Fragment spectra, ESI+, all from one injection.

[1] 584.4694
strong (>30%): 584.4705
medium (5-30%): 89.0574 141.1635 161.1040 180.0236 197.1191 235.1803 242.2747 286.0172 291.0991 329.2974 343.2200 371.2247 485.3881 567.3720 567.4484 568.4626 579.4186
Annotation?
The ion is C30H66NO9+. This scan alone may not settle the call. Retention 406 s.

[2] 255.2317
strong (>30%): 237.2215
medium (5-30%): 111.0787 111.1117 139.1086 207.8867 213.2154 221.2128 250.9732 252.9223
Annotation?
Ion C16H31O2+, likely [M+H]+ of C16H30O2; structure open. Much of the strong signal is not assigned to this ion. Retention 427 s.

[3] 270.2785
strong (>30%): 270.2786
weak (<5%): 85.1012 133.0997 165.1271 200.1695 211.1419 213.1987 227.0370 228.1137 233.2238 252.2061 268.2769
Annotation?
The ion is C17H36NO+. This scan alone may not settle the call. Retention 457 s.

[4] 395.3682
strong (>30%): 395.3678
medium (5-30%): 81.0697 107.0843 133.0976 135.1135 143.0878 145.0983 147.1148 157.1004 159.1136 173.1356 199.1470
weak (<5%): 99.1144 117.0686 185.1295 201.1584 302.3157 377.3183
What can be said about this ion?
Best ion formula, uncertain: C29H47+. This scan alone may not settle the call. Retention 419 s.

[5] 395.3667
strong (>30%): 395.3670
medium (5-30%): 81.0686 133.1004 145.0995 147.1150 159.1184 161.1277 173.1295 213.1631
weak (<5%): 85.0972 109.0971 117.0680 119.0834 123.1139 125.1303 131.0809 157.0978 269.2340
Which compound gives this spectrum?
Best ion formula, uncertain: C29H47+. This scan alone may not settle the call. Retention 421 s.

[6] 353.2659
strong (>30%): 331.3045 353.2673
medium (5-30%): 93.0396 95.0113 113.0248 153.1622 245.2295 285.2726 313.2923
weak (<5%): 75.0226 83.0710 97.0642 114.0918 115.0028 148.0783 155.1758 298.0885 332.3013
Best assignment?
The ion is C19H38NaO4+. This ion alone may not settle the call. Retention 429 s.

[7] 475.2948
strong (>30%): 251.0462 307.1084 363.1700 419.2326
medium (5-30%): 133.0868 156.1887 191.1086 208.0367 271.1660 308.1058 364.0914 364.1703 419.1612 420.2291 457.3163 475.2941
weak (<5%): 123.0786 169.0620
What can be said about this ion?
Ion C28H44O4P+, likely [M+H]+ of C28H43O4P; structure open. This scan alone may not settle the call. Confidence 0.79. Retention 409 s.
Ranked candidates for C28H43O4P [M+H]+: bis(2,4-ditert-butylphenyl) hydrogen phosphate, CC(C)(C)c1ccc(OP(=O)(O)Oc2ccc(C(C)(C)C)cc2C(C)(C)C)c(C(C)(C)C)c1 (0.30); bis(2,6-ditert-butylphenyl) hydrogen phosphate, CC(C)(C)c1cccc(C(C)(C)C)c1OP(=O)(O)Oc1c(C(C)(C)C)cccc1C(C)(C)C (0.06); CC(C)(C)CC(C)(C)c1ccc(OP(=O)(O)Oc2ccc(C(C)(C)CC(C)(C)C)cc2)cc1 (0.03); bis(3,5-ditert-butylphenyl) hydrogen phosphate, CC(C)(C)c1cc(OP(=O)(O)Oc2cc(C(C)(C)C)cc(C(C)(C)C)c2)cc(C(C)(C)C)c1 (0.03); other (0.58)
Peak formulas, by exact mass: 475.2941 = C28H44O4P+ precursor; 419.2326 = C24H36O4P+; 363.1700 = C20H28O4P+; 307.1084 = C16H20O4P+; 251.0462 = C12H12O4P+; 169.0620 = C5H14O4P+

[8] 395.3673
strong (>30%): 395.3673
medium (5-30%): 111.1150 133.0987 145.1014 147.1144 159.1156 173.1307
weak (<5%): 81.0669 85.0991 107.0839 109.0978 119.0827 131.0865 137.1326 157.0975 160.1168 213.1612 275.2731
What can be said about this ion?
Best ion formula, uncertain: C29H47+. This scan alone may not settle the call. Retention 426 s.

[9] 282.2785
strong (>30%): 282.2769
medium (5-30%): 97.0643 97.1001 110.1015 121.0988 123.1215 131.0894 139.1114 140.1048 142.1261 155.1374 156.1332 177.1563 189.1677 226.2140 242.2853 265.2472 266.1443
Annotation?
Best ion formula, uncertain: C18H36NO+. Retention 431 s.

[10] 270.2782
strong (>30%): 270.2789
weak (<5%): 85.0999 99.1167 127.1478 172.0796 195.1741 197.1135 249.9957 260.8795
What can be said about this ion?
Best ion formula, uncertain: C17H36NO+. Retention 456 s.

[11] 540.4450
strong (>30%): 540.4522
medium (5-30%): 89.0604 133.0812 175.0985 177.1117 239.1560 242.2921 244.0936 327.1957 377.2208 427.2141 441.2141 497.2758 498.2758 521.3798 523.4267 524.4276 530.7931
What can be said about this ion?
Fragments with one fitting formula: 89.0604 C4H9O2+. Retention 409 s.

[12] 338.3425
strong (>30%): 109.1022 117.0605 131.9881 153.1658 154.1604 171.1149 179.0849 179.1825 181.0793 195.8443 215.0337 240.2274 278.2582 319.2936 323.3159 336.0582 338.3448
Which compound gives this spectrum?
Best ion formula, uncertain: C22H44NO+. This scan alone may not settle the call. Retention 424 s.

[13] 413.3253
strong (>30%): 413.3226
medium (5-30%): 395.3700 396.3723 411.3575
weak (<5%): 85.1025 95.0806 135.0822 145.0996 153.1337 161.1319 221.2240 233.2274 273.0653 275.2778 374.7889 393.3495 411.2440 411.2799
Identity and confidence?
Best ion formula, uncertain: C24H45O5+. This scan alone may not settle the call. Retention 410 s.

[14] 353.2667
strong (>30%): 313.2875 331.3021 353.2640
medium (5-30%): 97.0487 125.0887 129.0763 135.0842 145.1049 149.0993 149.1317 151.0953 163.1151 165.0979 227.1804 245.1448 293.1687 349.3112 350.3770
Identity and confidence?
Best ion formula, uncertain: C19H38NaO4+. This ion alone may not settle the call. Much of the strong signal is not assigned to this ion. Retention 431 s.

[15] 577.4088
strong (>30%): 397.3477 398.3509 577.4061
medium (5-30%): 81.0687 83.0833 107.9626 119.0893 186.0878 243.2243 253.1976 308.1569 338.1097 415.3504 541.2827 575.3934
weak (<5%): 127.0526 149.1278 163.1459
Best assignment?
Best ion formula, uncertain: C34H57O7+. Class: Steroids and steroid derivatives. Confidence 0.81. Retention 418 s.
Ranked candidates for C34H56O7 [M+H]+: CC1CCC2(CC3CC4C5CCC6CC(OC7OC(CO)C(O)C(O)C7O)CCC6(C)C5CCC4(C)C3C2C)OC1 (0.10); CC(C)C(C)CCC(C)C1CCC2C3CC=C4CC(OC5OC(CO)C(O)C(O)C5O)CCC4(C)C3C(=O)CC12C (0.09); other (0.81)
Peak formulas, by exact mass: 577.4061 = C34H57O7+ precursor; 397.3477 = C28H45O+; 81.0687 = C6H9+

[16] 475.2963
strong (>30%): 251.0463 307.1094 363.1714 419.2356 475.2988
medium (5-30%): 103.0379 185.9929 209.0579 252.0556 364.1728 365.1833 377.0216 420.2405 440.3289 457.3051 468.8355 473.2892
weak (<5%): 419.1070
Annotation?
Ion C28H44O4P+, likely [M+H]+ of C28H43O4P; structure open. Confidence 0.85. Retention 408 s.
Ranked candidates for C28H43O4P [M+H]+: bis(2,4-ditert-butylphenyl) hydrogen phosphate, CC(C)(C)c1ccc(OP(=O)(O)Oc2ccc(C(C)(C)C)cc2C(C)(C)C)c(C(C)(C)C)c1 (0.30); bis(2,6-ditert-butylphenyl) hydrogen phosphate, CC(C)(C)c1cccc(C(C)(C)C)c1OP(=O)(O)Oc1c(C(C)(C)C)cccc1C(C)(C)C (0.07); CC(C)(C)CC(C)(C)c1ccc(OP(=O)(O)Oc2ccc(C(C)(C)CC(C)(C)C)cc2)cc1 (0.04); bis(3,5-ditert-butylphenyl) hydrogen phosphate, CC(C)(C)c1cc(OP(=O)(O)Oc2cc(C(C)(C)C)cc(C(C)(C)C)c2)cc(C(C)(C)C)c1 (0.03); other (0.56)
Peak formulas, by exact mass: 475.2988 = C28H44O4P+ precursor; 419.2356 = C24H36O4P+; 363.1714 = C20H28O4P+; 307.1094 = C16H20O4P+; 251.0463 = C12H12O4P+

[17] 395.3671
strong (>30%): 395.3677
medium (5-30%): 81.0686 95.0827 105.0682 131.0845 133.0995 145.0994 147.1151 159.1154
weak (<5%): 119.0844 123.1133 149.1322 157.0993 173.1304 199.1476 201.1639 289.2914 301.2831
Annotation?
Best ion formula, uncertain: C29H47+. This scan alone may not settle the call. Retention 420 s.

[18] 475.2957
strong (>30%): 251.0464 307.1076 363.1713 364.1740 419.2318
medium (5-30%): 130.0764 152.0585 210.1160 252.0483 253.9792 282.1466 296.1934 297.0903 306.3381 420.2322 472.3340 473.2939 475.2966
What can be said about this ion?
Ion C28H44O4P+, likely [M+H]+ of C28H43O4P; structure open. Class: Organic phosphoric acids and derivatives. Confidence 0.87. Retention 406 s.
Ranked candidates for C28H43O4P [M+H]+: bis(2,4-ditert-butylphenyl) hydrogen phosphate, CC(C)(C)c1ccc(OP(=O)(O)Oc2ccc(C(C)(C)C)cc2C(C)(C)C)c(C(C)(C)C)c1 (0.30); bis(2,6-ditert-butylphenyl) hydrogen phosphate, CC(C)(C)c1cccc(C(C)(C)C)c1OP(=O)(O)Oc1c(C(C)(C)C)cccc1C(C)(C)C (0.07); CC(C)(C)CC(C)(C)c1ccc(OP(=O)(O)Oc2ccc(C(C)(C)CC(C)(C)C)cc2)cc1 (0.04); bis(3,5-ditert-butylphenyl) hydrogen phosphate, CC(C)(C)c1cc(OP(=O)(O)Oc2cc(C(C)(C)C)cc(C(C)(C)C)c2)cc(C(C)(C)C)c1 (0.03); other (0.56)
Peak formulas, by exact mass: 419.2318 = C24H36O4P+; 363.1713 = C20H28O4P+; 307.1076 = C16H20O4P+; 251.0464 = C12H12O4P+

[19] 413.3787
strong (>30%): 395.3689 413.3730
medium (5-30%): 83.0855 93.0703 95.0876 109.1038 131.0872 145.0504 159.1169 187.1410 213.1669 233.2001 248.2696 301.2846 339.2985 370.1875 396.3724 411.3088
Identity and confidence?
Best ion formula, uncertain: C29H49O+. Retention 409 s.

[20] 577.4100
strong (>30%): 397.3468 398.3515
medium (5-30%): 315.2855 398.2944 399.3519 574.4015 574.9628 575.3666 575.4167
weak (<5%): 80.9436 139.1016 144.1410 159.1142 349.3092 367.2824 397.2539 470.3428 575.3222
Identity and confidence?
Best ion formula, uncertain: C34H57O7+. Confidence 0.60. Retention 415 s.
Ranked candidates for C34H56O7 [M+H]+: CC(C)C(C)CCC(C)C1CCC2C3CC=C4CC(OC5OC(CO)C(O)C(O)C5O)CCC4(C)C3C(=O)CC12C (0.09); CC1CCC2(CC3CC4C5CCC6CC(OC7OC(CO)C(O)C(O)C7O)CCC6(C)C5CCC4(C)C3C2C)OC1 (0.08); other (0.83)
Peak formulas, by exact mass: 397.3468 = C28H45O+

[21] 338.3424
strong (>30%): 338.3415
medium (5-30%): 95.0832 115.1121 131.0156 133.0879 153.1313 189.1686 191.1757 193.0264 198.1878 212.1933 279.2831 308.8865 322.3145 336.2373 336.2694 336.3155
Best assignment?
The ion is C22H44NO+. This scan alone may not settle the call. Retention 426 s.

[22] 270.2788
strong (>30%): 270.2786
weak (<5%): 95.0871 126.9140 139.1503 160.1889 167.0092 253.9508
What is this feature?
Best ion formula, uncertain: C17H36NO+. This scan alone may not settle the call. Retention 455 s.

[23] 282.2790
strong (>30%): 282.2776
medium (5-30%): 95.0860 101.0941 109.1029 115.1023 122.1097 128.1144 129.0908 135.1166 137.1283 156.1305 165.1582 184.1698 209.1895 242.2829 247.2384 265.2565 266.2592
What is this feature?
The ion is C18H36NO+. Retention 433 s.

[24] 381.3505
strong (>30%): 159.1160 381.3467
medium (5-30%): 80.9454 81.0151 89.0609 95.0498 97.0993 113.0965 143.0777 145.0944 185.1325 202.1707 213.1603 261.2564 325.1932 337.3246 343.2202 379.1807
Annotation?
Fragments with one fitting formula: 159.1160 C12H15+, 113.0965 C7H13O+, 95.0498 C6H7O+. Retention 405 s.

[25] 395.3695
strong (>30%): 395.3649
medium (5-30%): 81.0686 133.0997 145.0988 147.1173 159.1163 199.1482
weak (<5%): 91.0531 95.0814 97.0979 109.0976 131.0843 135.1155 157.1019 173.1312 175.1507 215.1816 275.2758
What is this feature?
Best ion formula, uncertain: C29H47+. This scan alone may not settle the call. Retention 428 s.

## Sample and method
Species: Homo sapiens
MS platform: maXis
Study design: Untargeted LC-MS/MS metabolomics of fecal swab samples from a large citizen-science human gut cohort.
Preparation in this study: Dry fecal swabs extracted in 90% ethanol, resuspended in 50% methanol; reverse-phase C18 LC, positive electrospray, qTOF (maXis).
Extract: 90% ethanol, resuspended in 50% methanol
Material: feces
Data set: AmericanGut3K dataset
MassIVE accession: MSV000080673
